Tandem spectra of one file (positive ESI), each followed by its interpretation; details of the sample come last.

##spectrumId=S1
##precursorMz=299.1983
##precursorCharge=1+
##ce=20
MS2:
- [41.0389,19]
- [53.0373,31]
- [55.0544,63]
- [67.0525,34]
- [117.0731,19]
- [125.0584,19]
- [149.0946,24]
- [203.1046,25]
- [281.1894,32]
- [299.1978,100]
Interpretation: Best ion formula, uncertain: C20H27O2+. A better scan would help confirm this. tR 11.2 min.

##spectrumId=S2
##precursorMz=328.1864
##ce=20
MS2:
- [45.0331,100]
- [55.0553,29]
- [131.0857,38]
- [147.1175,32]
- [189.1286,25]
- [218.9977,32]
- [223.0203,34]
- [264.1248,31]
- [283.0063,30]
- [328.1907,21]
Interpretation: Best ion formula, uncertain: C18H27NNaO3+. This ion alone may not settle the call. tR 11.7 min.

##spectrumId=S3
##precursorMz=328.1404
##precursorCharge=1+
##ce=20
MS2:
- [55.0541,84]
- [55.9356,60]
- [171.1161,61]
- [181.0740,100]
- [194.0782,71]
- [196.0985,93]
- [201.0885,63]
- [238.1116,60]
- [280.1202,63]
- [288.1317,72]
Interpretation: Losses from the precursor: C5H8O4 to 196.0985. Low-mass fragments fit 171.1161 C13H15+, 55.0541 C4H7+. No confident formula. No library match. tR 11.3 min.

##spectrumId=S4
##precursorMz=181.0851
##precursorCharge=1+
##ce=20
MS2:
- [53.0385,100] C4H5+
- [63.4789,14]
- [135.0583,36]
- [135.0815,27]
- [155.2983,14]
Interpretation: Ion formula C10H13O3+; adduct and structure open. Estimated probability 0.99. tR 11.5 min.
Possible structures for C10H12O3 [M+H]+ (probability): Gibepyrone E, Cc1ccc(C2(C)OC2C)oc1=O 18% | something else 82%

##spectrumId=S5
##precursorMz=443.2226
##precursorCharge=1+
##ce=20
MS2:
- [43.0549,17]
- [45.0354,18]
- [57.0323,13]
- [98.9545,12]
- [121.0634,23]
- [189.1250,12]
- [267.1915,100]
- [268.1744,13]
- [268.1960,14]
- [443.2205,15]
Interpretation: Losses from the precursor: C6H8O6 to 267.1915. No confident formula. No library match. tR 11.3 min.

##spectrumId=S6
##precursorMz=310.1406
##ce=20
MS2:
- [41.0361,45]
- [43.0168,48] C2H3O+
- [45.0327,92] C2H5O+
- [46.0290,34] CH4NO+
- [55.0557,100]
- [57.0699,36] C4H9+
- [137.0970,40]
- [165.0887,39] C8H14NaO2+
- [196.1226,38]
- [215.1055,43] C14H15O2+ (loss of C3H6NNaO)
Interpretation: Best ion formula, uncertain: C17H21NNaO3+. This ion alone may not settle the call. Estimated probability 0.75. tR 11.3 min.

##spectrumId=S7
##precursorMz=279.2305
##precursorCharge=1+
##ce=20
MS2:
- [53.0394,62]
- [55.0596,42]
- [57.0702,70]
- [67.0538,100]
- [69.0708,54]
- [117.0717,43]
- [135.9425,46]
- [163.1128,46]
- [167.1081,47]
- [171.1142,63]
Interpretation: Ion formula C18H31O2+; adduct and structure open. Some main peaks are unassigned, so the spectrum may be mixed. tR 11.2 min.

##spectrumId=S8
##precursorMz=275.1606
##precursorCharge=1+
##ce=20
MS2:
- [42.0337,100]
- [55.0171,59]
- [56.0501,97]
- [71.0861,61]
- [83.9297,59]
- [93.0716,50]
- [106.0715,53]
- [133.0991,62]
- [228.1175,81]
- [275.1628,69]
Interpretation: Low-mass fragments fit 55.0171 C3H3O+, 42.0337 C2H4N+. No confident formula. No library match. tR 11.7 min.

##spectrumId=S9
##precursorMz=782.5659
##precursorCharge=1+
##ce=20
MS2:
- [60.0807,5] C3H10N+
- [146.9817,11]
- [184.0720,100] C5H15NO4P+
- [268.2593,6]
- [298.2431,5]
- [481.2948,8]
- [506.0496,4]
- [540.4396,5] C35H58NO3+
- [592.8500,5]
- [782.5649,17] C44H81NO8P+ (precursor)
Interpretation: Probably PC 36:4, C44H80NO8P, as [M+H]+. Estimated probability 0.74. tR 11.5 min.

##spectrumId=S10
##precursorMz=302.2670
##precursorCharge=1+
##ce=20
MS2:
- [41.0392,16] C3H5+
- [43.0542,46] C3H7+
- [57.0689,16] C4H9+
- [58.0647,19] C3H8N+
- [70.0647,9] C4H8N+
- [88.0764,11]
- [212.2341,8]
- [256.2617,45] C16H34NO+ (loss of CH2O2)
- [257.2664,11]
- [302.2670,100] C17H36NO3+ (precursor)
Interpretation: Best ion formula, uncertain: C17H36NO3+. Estimated probability 0.81. tR 11.7 min.

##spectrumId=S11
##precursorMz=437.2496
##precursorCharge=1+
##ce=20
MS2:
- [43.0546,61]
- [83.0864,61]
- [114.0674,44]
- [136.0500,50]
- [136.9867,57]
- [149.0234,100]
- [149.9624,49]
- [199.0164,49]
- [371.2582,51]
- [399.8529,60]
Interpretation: Low-mass fragments fit 43.0546 C3H7+. No confident formula. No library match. tR 11.6 min.

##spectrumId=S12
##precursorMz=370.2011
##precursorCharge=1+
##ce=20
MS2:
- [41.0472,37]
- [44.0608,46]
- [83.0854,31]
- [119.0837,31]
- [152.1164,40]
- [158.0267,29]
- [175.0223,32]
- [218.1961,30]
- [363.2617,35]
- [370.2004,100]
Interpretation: Low-mass fragments fit 83.0854 C6H11+. No confident formula. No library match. tR 11.6 min.

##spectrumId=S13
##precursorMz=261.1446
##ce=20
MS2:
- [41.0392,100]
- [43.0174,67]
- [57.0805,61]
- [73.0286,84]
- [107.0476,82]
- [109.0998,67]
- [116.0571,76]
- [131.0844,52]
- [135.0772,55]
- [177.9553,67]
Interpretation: Low-mass fragments fit 73.0286 C3H5O2+, 43.0174 C2H3O+. No confident formula. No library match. tR 11.7 min.

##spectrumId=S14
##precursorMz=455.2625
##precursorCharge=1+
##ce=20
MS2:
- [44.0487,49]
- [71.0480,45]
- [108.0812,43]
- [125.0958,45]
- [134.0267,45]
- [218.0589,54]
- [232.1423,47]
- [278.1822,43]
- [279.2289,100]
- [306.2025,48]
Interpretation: Low-mass fragments fit 125.0958 C8H13O+. No confident formula. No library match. tR 11.2 min.

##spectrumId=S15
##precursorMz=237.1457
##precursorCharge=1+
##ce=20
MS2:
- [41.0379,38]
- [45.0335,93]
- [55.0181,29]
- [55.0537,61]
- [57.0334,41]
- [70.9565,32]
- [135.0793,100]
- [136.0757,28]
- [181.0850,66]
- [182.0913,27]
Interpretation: Low-mass fragments fit 57.0334 C3H5O+, 55.0537 C4H7+, 55.0181 C3H3O+, 45.0335 C2H5O+, 41.0379 C3H5+. No confident formula. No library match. tR 11.4 min.

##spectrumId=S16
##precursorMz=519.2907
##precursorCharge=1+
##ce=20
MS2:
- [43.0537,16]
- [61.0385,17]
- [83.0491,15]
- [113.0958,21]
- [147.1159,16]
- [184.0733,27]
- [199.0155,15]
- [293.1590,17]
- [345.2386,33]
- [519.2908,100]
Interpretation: Low-mass fragments fit 147.1159 C11H15+, 113.0958 C7H13O+, 83.0491 C5H7O+, 43.0537 C3H7+. No confident formula. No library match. tR 11.3 min.

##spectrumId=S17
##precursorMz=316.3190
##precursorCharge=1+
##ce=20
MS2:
- [41.0386,9] C3H5+
- [42.0338,7] C2H4N+
- [43.0542,19] C3H7+
- [44.0497,9] C2H6N+
- [55.0535,3] C4H7+
- [57.0698,20] C4H9+
- [70.0653,2] C4H8N+
- [71.0853,4] C5H11+
- [106.0863,3] C4H12NO2+
- [316.3205,100] C19H42NO2+ (precursor)
Interpretation: C19H42NO2+; most likely C19H41NO2 as [M+H]+. No structure assigned. Likely class: Organonitrogen compounds. Estimated probability 0.89. tR 11.4 min.
Possible structures for C19H41NO2 [M+H]+ (probability): 2-[2-hydroxyethyl(pentadecyl)amino]ethanol, CCCCCCCCCCCCCCCN(CCO)CCO 44% | 2-[2-hydroxyethyl(13-methyltetradecyl)amino]ethanol, CC(C)CCCCCCCCCCCCN(CCO)CCO 4% | something else 52%

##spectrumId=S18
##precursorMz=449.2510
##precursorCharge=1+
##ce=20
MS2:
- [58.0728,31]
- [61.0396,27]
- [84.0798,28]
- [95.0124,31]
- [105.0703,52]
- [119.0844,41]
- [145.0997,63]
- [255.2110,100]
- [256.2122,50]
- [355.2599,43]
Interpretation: Low-mass fragments fit 95.0124 C5H3O2+. No confident formula. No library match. tR 11.6 min.

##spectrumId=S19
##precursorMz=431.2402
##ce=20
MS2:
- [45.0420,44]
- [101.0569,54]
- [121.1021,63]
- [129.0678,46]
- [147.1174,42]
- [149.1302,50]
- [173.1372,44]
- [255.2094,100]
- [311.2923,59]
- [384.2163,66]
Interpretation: Best ion formula, uncertain: C25H35O6+. This ion alone may not settle the call. Some main peaks are unassigned, so the spectrum may be mixed. tR 11.6 min.

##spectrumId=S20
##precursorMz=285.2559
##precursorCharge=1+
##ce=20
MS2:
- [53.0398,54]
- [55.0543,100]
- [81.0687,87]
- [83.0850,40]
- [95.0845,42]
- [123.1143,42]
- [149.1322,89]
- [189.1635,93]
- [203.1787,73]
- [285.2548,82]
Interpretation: Candidate ion formulas, none certain: C21H33+, score 0.57. If C21H33+: assigned ions: 203.1787 C15H23+, 189.1635 C14H21+, 149.1322 C11H17+, 95.0845 C7H11+, 83.0850 C6H11+, 81.0687 C6H9+, 55.0543 C4H7+. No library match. tR 11.2 min.

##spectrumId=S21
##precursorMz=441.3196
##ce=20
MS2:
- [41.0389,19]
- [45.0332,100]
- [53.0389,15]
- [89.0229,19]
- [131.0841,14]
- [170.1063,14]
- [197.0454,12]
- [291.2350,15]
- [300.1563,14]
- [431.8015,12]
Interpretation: Candidate ion formulas, none certain: C25H45O6+, score 0.65. The first would be C25H44O6 as [M+H]+. If C25H45O6+: fragments: 131.0841 C10H11+, 89.0229 C3H5O3+, 53.0389 C4H5+, 45.0332 C2H5O+, 41.0389 C3H5+. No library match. tR 11.4 min.

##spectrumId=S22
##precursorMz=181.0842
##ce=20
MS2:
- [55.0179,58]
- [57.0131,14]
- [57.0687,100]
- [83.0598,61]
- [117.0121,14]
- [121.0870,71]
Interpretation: Low-mass fragments fit 55.0179 C3H3O+. No confident formula. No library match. tR 11.5 min.

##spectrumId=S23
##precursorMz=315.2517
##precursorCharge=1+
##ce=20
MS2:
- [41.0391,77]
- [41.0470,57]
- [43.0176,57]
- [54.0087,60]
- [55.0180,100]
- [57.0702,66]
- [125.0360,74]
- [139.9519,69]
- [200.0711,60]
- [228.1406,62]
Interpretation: Best ion formula, uncertain: C18H35O4+. Some main peaks are unassigned, so the spectrum may be mixed. tR 11.2 min.

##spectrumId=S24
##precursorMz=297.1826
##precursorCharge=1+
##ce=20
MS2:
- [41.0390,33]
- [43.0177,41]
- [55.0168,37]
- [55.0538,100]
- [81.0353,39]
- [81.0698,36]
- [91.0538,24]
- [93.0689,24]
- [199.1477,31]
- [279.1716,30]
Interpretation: Losses from the precursor: H2O to 279.1716. Low-mass fragments fit 93.0689 C7H9+, 91.0538 C7H7+, 81.0698 C6H9+, 55.0538 C4H7+, 43.0177 C2H3O+, 41.0390 C3H5+. Possible markers: 91.0538 (benzyl or tropylium). No confident formula. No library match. tR 11.2 min.

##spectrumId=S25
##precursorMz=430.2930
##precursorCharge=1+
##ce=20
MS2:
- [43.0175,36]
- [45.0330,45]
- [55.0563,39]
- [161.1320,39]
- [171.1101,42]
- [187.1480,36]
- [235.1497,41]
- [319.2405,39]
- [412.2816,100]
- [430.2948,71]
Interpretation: Best ion formula, uncertain: C26H40NO4+. tR 11.7 min.

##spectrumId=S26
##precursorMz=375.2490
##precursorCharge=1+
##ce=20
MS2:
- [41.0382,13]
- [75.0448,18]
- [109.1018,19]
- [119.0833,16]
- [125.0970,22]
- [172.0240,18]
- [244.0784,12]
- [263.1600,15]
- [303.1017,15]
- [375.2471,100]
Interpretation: Low-mass fragments fit 172.0240 C6H6NO5+, 41.0382 C3H5+. No confident formula. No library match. tR 11.5 min.

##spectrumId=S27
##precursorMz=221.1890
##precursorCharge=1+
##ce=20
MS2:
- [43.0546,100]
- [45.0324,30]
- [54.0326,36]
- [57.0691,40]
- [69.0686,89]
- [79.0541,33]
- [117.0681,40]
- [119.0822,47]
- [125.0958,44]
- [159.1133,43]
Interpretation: Best ion formula, uncertain: C15H25O+. tR 11.3 min.

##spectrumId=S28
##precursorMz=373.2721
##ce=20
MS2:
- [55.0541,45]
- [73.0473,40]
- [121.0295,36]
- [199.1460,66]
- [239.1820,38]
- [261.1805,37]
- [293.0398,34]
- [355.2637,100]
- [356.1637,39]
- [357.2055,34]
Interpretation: Best ion formula, uncertain: C24H37O3+. Some main peaks are unassigned, so the spectrum may be mixed. tR 11.7 min.

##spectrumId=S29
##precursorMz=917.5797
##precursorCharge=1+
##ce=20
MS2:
- [449.3037,7] C30H41O3+
- [470.2849,100] C26H41NNaO5+
- [471.2409,6] C33H31N2O+
- [471.2875,28]
- [472.2896,6]
- [917.5831,15] C52H82N2NaO10+ (precursor)
Interpretation: Best ion formula, uncertain: C52H82N2NaO10+. Estimated probability 0.72. tR 11.3 min.

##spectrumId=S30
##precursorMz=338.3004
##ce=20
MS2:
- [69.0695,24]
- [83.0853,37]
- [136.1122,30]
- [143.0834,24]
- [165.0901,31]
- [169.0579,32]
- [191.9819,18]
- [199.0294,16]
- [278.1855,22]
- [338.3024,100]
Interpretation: Best ion formula, uncertain: C19H41NNaO2+. This ion alone may not settle the call. tR 11.5 min.

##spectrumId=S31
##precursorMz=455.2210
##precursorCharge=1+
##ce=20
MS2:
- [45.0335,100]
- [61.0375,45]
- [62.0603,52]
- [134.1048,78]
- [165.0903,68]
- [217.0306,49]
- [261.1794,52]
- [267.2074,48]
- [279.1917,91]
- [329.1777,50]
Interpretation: Low-mass fragments fit 62.0603 C2H8NO+, 45.0335 C2H5O+. No confident formula. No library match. The spectrum may be mixed. tR 11.4 min.

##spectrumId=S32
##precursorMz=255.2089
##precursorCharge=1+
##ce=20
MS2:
- [44.0494,39]
- [57.0691,32] C4H9+
- [66.0411,31]
- [67.0540,33] C5H7+
- [69.0689,35] C5H9+
- [111.0440,32]
- [131.0843,86] C10H11+
- [161.1258,37]
- [173.1324,35] C13H17+ (loss of C6H10)
- [255.2110,100] C19H27+ (precursor)
Interpretation: Best ion formula, uncertain: C19H27+. This ion alone may not settle the call. Estimated probability 0.71. tR 11.7 min.

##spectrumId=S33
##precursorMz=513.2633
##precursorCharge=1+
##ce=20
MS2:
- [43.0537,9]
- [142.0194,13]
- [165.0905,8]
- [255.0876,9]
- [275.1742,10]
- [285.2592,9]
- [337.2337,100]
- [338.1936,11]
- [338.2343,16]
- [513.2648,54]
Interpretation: Low-mass fragments fit 43.0537 C3H7+. No confident formula. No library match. tR 11.2 min.

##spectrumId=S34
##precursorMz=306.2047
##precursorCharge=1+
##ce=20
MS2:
- [41.0381,39] C3H5+
- [43.0186,23] C2H3O+
- [44.0484,36] C2H6N+
- [53.0382,25] C4H5+
- [86.0962,34] C5H12N+
- [123.0418,30]
- [152.9843,22]
- [159.1178,23]
- [177.1268,27] C12H17O+
- [306.2053,100] C18H28NO3+ (precursor)
Interpretation: Best ion formula, uncertain: C18H28NO3+. A better scan would help confirm this. Estimated probability 0.70. tR 11.6 min.

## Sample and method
Organism or sample type: Homo sapiens
MS platform: Bruker TIMS tof MS
Study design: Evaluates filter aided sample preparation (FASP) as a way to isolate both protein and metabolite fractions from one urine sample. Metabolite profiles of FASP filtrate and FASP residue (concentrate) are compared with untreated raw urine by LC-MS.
Material: urine
Extract: FASP residue (concentrate)
Sample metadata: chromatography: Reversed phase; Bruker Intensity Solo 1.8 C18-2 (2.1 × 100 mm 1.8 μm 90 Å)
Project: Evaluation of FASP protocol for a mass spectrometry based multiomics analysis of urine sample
